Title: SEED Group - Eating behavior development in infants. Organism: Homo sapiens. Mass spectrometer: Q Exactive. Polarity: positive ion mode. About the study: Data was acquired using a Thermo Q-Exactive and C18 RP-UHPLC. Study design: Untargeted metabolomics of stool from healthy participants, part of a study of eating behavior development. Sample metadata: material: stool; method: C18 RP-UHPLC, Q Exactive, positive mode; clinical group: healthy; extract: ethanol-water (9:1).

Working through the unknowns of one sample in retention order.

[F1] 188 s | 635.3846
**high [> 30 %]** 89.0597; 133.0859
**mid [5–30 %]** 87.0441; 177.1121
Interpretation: Likely HO-PEG14-OH, OCCOCCOCCOCCOCCOCCOCCOCCOCCOCCOCCOCCOCCOCCO (C28H58O15, [M+H]+). (p = 0.83).
Structure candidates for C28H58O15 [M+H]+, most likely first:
  HO-PEG14-OH, OCCOCCOCCOCCOCCOCCOCCOCCOCCOCCOCCOCCOCCOCCO 83%
  none of these 17%
Assigned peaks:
  177.1121: C8H17O4+ (piece *CCOCCOCCOCCO)
  89.0597: C4H9O2+ (piece *CCOCCO)
  87.0441: C4H7O2+

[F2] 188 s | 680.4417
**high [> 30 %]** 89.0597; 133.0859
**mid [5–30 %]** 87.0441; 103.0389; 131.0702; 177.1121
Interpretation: Ion C30H66NO15+, likely [M+NH4]+ of C30H62O15; structure open. (p = 0.87).
Structure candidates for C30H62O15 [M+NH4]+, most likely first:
  CCOCCOCCOCCOCCOCCOCCOCCOCCOCCOCCOCCOCCOCCOCCO 43%
  OCCOCCOCCOCCOCCOCCOCCCCOCCOCCOCCOCCOCCOCCOCCO 17%
  none of these 40%
Assigned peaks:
  177.1121: C8H17O4+
  131.0702: C6H11O3+
  103.0389: C4H7O3+
  89.0597: C4H9O2+
  87.0441: C4H7O2+

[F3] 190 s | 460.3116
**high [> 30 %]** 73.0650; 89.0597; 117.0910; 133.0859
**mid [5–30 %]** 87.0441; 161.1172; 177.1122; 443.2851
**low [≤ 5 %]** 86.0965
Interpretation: Likely PEG-10EO, CCOCCOCCOCCOCCOCCOCCOCCOCCOCCO (C20H42O10, [M+NH4]+). Likely class: Organooxygen compounds. (p = 0.74).
Structure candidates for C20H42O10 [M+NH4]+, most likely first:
  PEG-10EO, CCOCCOCCOCCOCCOCCOCCOCCOCCOCCO 74%
  none of these 26%
Assigned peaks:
  443.2851: C20H43O10+ (NH3 lost)
  177.1122: C8H17O4+
  161.1172: C8H17O3+ (piece *CCOCCOCCOCC)
  117.0910: C6H13O2+ (piece *CCOCCOCC)
  89.0597: C4H9O2+
  87.0441: C4H7O2+
  73.0650: C4H9O+ (piece *CCOCC)

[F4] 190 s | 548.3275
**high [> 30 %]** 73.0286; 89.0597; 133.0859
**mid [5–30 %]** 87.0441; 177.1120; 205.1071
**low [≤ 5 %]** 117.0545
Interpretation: Ion C23H50NO13+, likely [M+NH4]+ of C23H46O13; structure open. (p = 0.88).
Structure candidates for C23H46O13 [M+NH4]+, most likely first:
  O=COCCOCCOCCOCCOCCOCCOCCOCCOCCOCCOCCO (in silico) 20%
  none of these 80%
Assigned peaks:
  205.1071: C9H17O5+
  177.1120: C8H17O4+
  117.0545: C5H9O3+
  89.0597: C4H9O2+
  87.0441: C4H7O2+
  73.0286: C3H5O2+

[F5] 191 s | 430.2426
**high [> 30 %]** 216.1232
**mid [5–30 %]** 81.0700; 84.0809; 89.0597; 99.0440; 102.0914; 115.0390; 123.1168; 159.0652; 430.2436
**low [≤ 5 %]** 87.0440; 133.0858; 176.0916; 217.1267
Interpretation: Likely COC(=O)CCC(=O)OCCN1C(C)(C)CC(OC(=O)CCC(=O)OC)CC1(C)C (C21H35NO8, [M+H]+). Likely class: Carboxylic acids and derivatives. (p = 0.77).
Structure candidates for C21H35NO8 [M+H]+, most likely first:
  COC(=O)CCC(=O)OCCN1C(C)(C)CC(OC(=O)CCC(=O)OC)CC1(C)C 77%
  none of these 23%
Assigned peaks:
  430.2436: C21H36NO8+ precursor
  216.1232: C10H18NO4+
  176.0916: C7H14NO4+
  159.0652: C7H11O4+ (piece *CCOC(=O)CCC(=O)OC)
  123.1168: C9H15+
  115.0390: C5H7O3+ (piece *C(=O)CCC(=O)OC)
  102.0914: C5H12NO+
  99.0440: C5H7O2+
  89.0597: C4H9O2+ (piece *CCC(=O)OC)
  87.0440: C4H7O2+ (piece *CCC(=O)OC)
  84.0809: C5H10N+ tetrahydropyridinium (piperidine type)
  81.0700: C6H9+

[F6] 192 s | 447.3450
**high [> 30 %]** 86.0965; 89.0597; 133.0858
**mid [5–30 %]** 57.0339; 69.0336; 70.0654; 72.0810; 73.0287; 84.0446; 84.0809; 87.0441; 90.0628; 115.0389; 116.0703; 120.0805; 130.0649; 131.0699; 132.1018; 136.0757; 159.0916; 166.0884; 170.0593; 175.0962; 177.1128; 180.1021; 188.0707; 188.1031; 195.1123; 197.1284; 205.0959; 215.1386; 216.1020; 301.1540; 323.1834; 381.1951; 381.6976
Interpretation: Small ions: 159.0916 C10H11N2+, 136.0757 C8H10NO+, 130.0649 C9H8N+, 120.0805 C8H10N+, 116.0703 C5H10NO2+, 115.0389 C5H7O3+, 89.0597 C4H9O2+, 87.0441 C4H7O2+, 86.0965 C5H12N+, 84.0809 C5H10N+, 84.0446 C4H6NO+, 73.0287 C3H5O2+, 72.0810 C4H10N+, 70.0654 C4H8N+, 69.0336 C4H5O+, 57.0339 C3H5O+. Commonly read as 159.0916 (tryptophan immonium), 89.0597 (polyethylene glycol unit), 86.0965 (leucine or isoleucine immonium), though other structures fit. No formula scored well. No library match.

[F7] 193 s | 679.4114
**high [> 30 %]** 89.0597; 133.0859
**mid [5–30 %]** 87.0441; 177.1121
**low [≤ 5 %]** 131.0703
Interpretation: Likely HO-PEG15-OH, OCCOCCOCCOCCOCCOCCOCCOCCOCCOCCOCCOCCOCCOCCOCCO (C30H62O16, [M+H]+). (p = 0.86).
Structure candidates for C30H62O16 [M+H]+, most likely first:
  HO-PEG15-OH, OCCOCCOCCOCCOCCOCCOCCOCCOCCOCCOCCOCCOCCOCCOCCO 86%
  none of these 14%
Assigned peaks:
  177.1121: C8H17O4+ (piece *CCOCCOCCOCCO)
  131.0703: C6H11O3+
  89.0597: C4H9O2+ (piece *CCOCCO)
  87.0441: C4H7O2+

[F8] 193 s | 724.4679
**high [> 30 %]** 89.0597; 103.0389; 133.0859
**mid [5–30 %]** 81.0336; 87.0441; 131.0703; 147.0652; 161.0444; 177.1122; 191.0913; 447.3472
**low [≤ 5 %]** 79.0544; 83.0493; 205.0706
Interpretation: Ion formula probably C32H70NO16+. (p = 0.64).
Assigned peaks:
  205.0706: C8H13O6+
  191.0913: C8H15O5+
  177.1122: C8H17O4+
  161.0444: C6H9O5+
  147.0652: C6H11O4+
  131.0703: C6H11O3+
  103.0389: C4H7O3+
  89.0597: C4H9O2+
  87.0441: C4H7O2+
  83.0493: C5H7O+
  81.0336: C5H5O+
  79.0544: C6H7+

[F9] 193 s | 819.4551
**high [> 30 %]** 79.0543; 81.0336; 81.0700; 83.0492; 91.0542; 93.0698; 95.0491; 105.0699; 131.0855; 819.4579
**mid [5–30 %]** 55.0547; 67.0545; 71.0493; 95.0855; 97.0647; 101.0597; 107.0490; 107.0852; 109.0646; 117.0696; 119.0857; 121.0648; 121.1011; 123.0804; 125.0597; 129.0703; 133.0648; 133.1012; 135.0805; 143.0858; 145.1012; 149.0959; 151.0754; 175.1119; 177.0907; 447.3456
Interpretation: Ion C35H72NaO19+, likely [M+Na]+ of C35H72O19; structure open. This ion alone may not settle the call. (p = 0.79).
Assigned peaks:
  819.4579: C35H72NaO19+ precursor
  177.0907: C11H13O2+
  175.1119: C12H15O+
  151.0754: C9H11O2+
  149.0959: C10H13O+
  145.1012: C11H13+
  143.0858: C11H11+
  135.0805: C9H11O+
  133.0648: C9H9O+
  131.0855: C10H11+
  129.0703: C10H9+
  125.0597: C7H9O2+
  123.0804: C8H11O+
  121.1011: C9H13+
  121.0648: C8H9O+
  119.0857: C9H11+
  117.0696: C9H9+
  109.0646: C7H9O+
  107.0852: C8H11+
  107.0490: C7H7O+
  105.0699: C8H9+
  101.0597: C5H9O2+
  97.0647: C6H9O+
  95.0855: C7H11+
  95.0491: C6H7O+
  93.0698: C7H9+
  91.0542: C7H7+
  83.0492: C5H7O+
  81.0700: C6H9+
  81.0336: C5H5O+
  79.0543: C6H7+
  71.0493: C4H7O+
  67.0545: C5H7+
  55.0547: C4H7+

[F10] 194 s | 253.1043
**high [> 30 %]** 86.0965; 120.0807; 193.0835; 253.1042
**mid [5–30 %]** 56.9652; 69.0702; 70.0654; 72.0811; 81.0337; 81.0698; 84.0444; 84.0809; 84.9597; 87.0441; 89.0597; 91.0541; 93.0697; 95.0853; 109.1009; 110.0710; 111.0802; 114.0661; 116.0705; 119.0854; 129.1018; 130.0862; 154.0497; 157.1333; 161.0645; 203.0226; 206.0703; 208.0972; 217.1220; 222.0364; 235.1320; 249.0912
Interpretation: Neutral losses: C2H4O2 to 193.0835. Small ions: 130.0862 C6H12NO2+, 120.0807 C8H10N+, 116.0705 C5H10NO2+, 114.0661 C4H8N3O+, 110.0710 C5H8N3+, 109.1009 C8H13+, 95.0853 C7H11+, 93.0697 C7H9+, 91.0541 C7H7+, 89.0597 C4H9O2+, 87.0441 C4H7O2+, 86.0965 C5H12N+, 84.0809 C5H10N+, 84.0444 C4H6NO+, 81.0698 C6H9+, 81.0337 C5H5O+, 70.0654 C4H8N+, 69.0702 C5H9+. Commonly read as 120.0807 (phenylalanine immonium), 86.0965 (leucine or isoleucine immonium), 84.0809 (lysine or pipecolate immonium), though other structures fit. Formula candidates: C9H13N6O3+ (76% of fragment height). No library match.

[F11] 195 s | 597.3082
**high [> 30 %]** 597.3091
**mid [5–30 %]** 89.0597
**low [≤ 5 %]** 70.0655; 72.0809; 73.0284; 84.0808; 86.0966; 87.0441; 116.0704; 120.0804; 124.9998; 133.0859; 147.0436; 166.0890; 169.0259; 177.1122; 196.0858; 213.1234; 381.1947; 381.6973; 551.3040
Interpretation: Neutral losses: CH2O2 to 551.3040. Small ions: 89.0597 C4H9O2+, 87.0441 C4H7O2+, 86.0966 C5H12N+, 84.0808 C5H10N+, 72.0809 C4H10N+, 70.0655 C4H8N+. Commonly read as 89.0597 (polyethylene glycol unit), 86.0966 (leucine or isoleucine immonium), 70.0655 (proline immonium), though other structures fit. No formula scored well. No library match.

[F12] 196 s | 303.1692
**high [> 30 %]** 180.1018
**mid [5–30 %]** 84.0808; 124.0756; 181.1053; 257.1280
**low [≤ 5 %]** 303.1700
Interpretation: Ion formula probably C17H23N2O3+. (p = 0.53).
Assigned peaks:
  303.1700: C17H23N2O3+ precursor
  257.1280: C15H17N2O2+ (C2H6O lost)
  180.1018: C10H14NO2+
  124.0756: C7H10NO+
  84.0808: C5H10N+

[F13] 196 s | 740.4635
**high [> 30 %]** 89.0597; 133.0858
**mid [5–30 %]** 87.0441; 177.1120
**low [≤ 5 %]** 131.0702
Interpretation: Likely HO-PEG16-OH, OCCOCCOCCOCCOCCOCCOCCOCCOCCOCCOCCOCCOCCOCCOCCOCCO (C32H66O17, [M+NH4]+). Likely class: Organooxygen compounds. (p = 0.84).
Structure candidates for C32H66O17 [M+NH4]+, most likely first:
  HO-PEG16-OH, OCCOCCOCCOCCOCCOCCOCCOCCOCCOCCOCCOCCOCCOCCOCCOCCO 84%
  none of these 16%
Assigned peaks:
  177.1120: C8H17O4+ (piece *CCOCCOCCOCCO)
  131.0702: C6H11O3+
  89.0597: C4H9O2+ (piece *CCOCCO)
  87.0441: C4H7O2+

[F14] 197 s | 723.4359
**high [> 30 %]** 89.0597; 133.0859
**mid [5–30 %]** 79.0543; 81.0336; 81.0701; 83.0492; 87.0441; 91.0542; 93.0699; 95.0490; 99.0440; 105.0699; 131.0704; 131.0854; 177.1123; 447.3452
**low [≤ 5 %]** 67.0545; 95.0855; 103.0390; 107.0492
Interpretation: Likely HO-PEG16-OH, OCCOCCOCCOCCOCCOCCOCCOCCOCCOCCOCCOCCOCCOCCOCCOCCO (C32H66O17, [M+H]+). Likely class: Organooxygen compounds. A better scan would help confirm this. (p = 0.84).
Structure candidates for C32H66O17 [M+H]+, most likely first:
  HO-PEG16-OH, OCCOCCOCCOCCOCCOCCOCCOCCOCCOCCOCCOCCOCCOCCOCCOCCO 84%
  none of these 16%
Assigned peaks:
  177.1123: C8H17O4+ (piece *CCOCCOCCOCCO)
  131.0854: C10H11+
  131.0704: C6H11O3+
  107.0492: C7H7O+
  105.0699: C8H9+
  103.0390: C4H7O3+
  99.0440: C5H7O2+
  95.0855: C7H11+
  95.0490: C6H7O+
  93.0699: C7H9+
  91.0542: C7H7+
  89.0597: C4H9O2+ (piece *CCOCCO)
  87.0441: C4H7O2+
  83.0492: C5H7O+
  81.0701: C6H9+
  81.0336: C5H5O+
  79.0543: C6H7+
  67.0545: C5H7+

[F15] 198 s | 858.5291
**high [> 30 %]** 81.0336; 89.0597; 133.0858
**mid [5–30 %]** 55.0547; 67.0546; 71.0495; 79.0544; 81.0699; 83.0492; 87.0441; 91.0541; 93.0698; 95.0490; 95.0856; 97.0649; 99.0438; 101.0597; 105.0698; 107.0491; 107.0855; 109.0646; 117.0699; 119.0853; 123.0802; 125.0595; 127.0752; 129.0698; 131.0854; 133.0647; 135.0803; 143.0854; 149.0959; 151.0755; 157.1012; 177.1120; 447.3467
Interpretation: Ion formula probably C38H76N5O16+. This ion alone may not settle the call. (p = 0.53).
Assigned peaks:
  177.1120: C8H17O4+
  157.1012: C12H13+
  151.0755: C9H11O2+
  149.0959: C10H13O+
  143.0854: C11H11+
  135.0803: C9H11O+
  133.0647: C9H9O+
  131.0854: C10H11+
  129.0698: C10H9+
  127.0752: C7H11O2+
  125.0595: C7H9O2+
  123.0802: C8H11O+
  119.0853: C9H11+
  117.0699: C9H9+
  109.0646: C7H9O+
  107.0855: C8H11+
  107.0491: C7H7O+
  105.0698: C8H9+
  101.0597: C5H9O2+
  99.0438: C5H7O2+
  97.0649: C6H9O+
  95.0856: C7H11+
  95.0490: C6H7O+
  93.0698: C7H9+
  91.0541: C7H7+
  89.0597: C4H9O2+
  87.0441: C4H7O2+
  83.0492: C5H7O+
  81.0699: C6H9+
  81.0336: C5H5O+
  79.0544: C6H7+
  71.0495: C4H7O+
  67.0546: C5H7+
  55.0547: C4H7+
